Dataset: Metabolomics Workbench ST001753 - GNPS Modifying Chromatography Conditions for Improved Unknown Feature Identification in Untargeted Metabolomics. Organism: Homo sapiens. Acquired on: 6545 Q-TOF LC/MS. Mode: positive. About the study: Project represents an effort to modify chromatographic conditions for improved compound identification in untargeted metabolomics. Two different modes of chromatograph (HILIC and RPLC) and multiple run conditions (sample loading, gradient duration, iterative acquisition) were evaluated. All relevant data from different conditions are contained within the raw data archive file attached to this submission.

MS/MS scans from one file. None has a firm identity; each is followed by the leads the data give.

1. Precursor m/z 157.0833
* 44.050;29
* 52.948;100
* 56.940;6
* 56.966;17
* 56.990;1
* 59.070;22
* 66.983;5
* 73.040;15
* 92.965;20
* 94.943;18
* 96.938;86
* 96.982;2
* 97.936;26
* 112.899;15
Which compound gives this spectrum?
No confident formula. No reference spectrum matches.

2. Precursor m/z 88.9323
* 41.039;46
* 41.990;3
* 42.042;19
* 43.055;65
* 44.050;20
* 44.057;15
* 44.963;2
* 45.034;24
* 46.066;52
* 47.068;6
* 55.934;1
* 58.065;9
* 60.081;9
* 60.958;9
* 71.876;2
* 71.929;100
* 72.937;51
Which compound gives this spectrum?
Likely iron adduct ion: FeHO2+. (p = 0.97)

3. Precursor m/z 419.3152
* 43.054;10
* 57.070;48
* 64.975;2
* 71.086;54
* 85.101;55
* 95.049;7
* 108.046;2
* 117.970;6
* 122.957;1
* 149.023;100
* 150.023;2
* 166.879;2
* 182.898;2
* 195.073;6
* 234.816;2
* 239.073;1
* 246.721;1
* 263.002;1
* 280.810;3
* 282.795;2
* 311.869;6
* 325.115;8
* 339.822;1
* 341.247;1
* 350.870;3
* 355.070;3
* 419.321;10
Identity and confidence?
Tentative composition C26H43O4+. The call may need more than this one scan. (p = 0.75).
Peak formulas, by exact mass: m/z 149.023 C8H5O3+; m/z 95.049 C6H7O+; m/z 85.101 C6H13+; m/z 57.070 C4H9+; m/z 43.054 C3H7+

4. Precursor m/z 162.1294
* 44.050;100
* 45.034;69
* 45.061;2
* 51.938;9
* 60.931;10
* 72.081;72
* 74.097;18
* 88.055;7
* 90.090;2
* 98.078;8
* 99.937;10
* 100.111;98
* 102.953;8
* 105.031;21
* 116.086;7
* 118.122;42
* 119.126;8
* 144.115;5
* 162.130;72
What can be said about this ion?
By mass alone: 100.111 C6H14N+, 72.081 C4H10N+, 44.050 C2H6N+. No confident formula. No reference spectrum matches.

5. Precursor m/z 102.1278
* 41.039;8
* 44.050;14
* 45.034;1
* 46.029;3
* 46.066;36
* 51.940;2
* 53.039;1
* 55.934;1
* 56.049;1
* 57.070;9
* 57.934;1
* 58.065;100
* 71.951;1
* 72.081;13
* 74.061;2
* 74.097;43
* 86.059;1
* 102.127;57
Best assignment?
Likely Triethylamine, CCN(CC)CC (C6H15N, [M+H]+). (p = 0.80).
Peak formulas, by exact mass: m/z 102.127 C6H16N+ (precursor); m/z 74.097 C4H12N+ (loss of C2H4); m/z 72.081 C4H10N+ (loss of C2H6); m/z 58.065 C3H8N+ (loss of C3H8); m/z 57.070 C4H9+ (loss of C2H7N); m/z 46.066 C2H8N+ (loss of C4H8); m/z 44.050 C2H6N+ (loss of C4H10); m/z 41.039 C3H5+ (loss of C3H11N)
Possible structures for C6H15N [M+H]+ (probability): Triethylamine, CCN(CC)CC, p=80%; other, p=20%

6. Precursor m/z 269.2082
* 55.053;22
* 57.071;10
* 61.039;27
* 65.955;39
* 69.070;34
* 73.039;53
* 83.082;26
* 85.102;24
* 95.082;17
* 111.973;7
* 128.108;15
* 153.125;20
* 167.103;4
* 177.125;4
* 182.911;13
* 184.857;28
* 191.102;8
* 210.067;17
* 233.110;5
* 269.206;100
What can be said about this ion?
Tentative composition C14H30NaO3+.

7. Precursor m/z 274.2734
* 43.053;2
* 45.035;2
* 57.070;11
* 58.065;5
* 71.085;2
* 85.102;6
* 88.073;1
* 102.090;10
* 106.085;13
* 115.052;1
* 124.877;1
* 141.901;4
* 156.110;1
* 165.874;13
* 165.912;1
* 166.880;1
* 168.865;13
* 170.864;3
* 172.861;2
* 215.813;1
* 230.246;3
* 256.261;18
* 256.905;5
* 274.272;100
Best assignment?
Ion formula C16H36NO2+; adduct and structure open.

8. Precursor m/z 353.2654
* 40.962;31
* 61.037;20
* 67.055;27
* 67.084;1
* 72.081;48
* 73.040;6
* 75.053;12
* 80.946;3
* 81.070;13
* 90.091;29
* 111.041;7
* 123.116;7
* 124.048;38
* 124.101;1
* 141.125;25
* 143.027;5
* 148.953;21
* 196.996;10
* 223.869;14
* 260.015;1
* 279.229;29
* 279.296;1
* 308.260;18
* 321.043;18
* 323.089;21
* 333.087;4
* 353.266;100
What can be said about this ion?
By mass alone: 123.116 C9H15+, 90.091 C4H12NO+, 81.070 C6H9+, 73.040 C2H5N2O+, 72.081 C4H10N+, 67.055 C5H7+. No confident formula. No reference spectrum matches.

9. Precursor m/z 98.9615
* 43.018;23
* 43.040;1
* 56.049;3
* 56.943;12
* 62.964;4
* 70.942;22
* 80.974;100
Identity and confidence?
Likely inorganic or metal-containing ion. (p = 0.80)

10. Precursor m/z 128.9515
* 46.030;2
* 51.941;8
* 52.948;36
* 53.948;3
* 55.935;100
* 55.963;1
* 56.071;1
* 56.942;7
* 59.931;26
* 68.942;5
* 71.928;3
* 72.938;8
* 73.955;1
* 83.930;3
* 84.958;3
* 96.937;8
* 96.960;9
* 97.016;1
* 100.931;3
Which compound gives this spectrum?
Likely inorganic or metal-containing ion. (p = 0.80)

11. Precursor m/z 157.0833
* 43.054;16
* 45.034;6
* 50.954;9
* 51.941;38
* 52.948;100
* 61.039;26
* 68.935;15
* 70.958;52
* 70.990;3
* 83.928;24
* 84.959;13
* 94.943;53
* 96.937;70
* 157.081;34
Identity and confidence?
Likely inorganic or metal-containing ion. (p = 0.80)

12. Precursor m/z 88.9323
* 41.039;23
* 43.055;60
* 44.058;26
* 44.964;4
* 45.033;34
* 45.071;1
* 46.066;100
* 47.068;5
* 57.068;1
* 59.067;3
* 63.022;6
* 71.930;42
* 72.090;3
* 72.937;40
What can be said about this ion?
Likely iron adduct ion: FeHO2+. (p = 0.97)

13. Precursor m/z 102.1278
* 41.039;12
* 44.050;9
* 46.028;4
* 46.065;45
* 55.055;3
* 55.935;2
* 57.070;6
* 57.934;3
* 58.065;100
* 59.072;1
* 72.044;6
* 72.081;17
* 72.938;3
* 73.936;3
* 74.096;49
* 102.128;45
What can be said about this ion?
Likely Triethylamine, CCN(CC)CC (C6H15N, [M+H]+). (p = 0.80).
Peak formulas, by exact mass: m/z 102.128 C6H16N+ (precursor); m/z 74.096 C4H12N+ (loss of C2H4); m/z 72.081 C4H10N+ (loss of C2H6); m/z 58.065 C3H8N+ (loss of C3H8); m/z 57.070 C4H9+ (loss of C2H7N); m/z 46.065 C2H8N+ (loss of C4H8); m/z 44.050 C2H6N+ (loss of C4H10); m/z 41.039 C3H5+ (loss of C3H11N)
Possible structures for C6H15N [M+H]+ (probability): Triethylamine, CCN(CC)CC, p=80%; other, p=20%

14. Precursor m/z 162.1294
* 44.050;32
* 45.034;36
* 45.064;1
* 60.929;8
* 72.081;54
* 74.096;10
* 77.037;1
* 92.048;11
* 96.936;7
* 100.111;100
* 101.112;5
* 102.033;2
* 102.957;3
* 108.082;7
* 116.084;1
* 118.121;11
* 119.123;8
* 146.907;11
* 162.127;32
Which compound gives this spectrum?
By mass alone: 108.082 C7H10N+, 100.111 C6H14N+, 74.096 C4H12N+, 72.081 C4H10N+, 44.050 C2H6N+. No confident formula. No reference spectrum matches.

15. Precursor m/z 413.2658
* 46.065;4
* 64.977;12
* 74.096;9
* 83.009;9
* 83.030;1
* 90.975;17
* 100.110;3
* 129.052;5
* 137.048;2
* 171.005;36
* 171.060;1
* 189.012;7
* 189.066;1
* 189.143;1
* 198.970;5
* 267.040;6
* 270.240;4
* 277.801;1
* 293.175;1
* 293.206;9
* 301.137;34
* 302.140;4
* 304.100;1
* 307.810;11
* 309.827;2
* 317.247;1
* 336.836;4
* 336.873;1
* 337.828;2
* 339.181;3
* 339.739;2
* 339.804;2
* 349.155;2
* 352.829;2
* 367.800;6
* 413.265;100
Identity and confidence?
[M+Na]+ of C24H38O4; a weak lead is Diisooctyl phthalate, CC(C)CCCCCOC(=O)c1ccccc1C(=O)OCCCCCC(C)C or something close to it.
